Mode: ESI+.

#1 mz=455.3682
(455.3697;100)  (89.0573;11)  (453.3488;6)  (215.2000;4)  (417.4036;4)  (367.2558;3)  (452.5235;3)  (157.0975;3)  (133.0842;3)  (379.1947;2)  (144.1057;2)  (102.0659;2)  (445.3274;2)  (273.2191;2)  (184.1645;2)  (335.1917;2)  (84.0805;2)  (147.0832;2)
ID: Low-mass fragments fit 84.0805 C5H10N+. Often a marker: 84.0805 (lysine or pipecolate immonium); isomers are possible. RT 11.3 min.

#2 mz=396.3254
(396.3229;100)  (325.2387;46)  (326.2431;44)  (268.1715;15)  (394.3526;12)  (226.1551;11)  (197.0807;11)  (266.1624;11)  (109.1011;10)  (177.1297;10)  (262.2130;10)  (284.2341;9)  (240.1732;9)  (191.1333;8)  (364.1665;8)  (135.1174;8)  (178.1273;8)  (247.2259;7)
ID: Low-mass fragments fit 109.1011 C8H13+. RT 11.3 min.

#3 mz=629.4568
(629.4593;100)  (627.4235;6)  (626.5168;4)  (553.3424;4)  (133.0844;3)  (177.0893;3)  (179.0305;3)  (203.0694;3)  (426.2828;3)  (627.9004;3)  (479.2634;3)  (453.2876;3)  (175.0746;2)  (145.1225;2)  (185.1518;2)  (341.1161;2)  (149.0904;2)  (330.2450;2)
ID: Low-mass fragments fit 149.0904 C5H13N2O3+. RT 11.3 min.

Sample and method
Species named by the depositors: Sediment community
MS platform: maXis
Study design: Standards and controls accompanying a study of the metabolome of Belizean sediment. The runs include pure compound standards, a resin blank and sediment extracts made with different solvents.
This injection: method: maXis; extract: ethyl acetate; material: sediment extract
Title: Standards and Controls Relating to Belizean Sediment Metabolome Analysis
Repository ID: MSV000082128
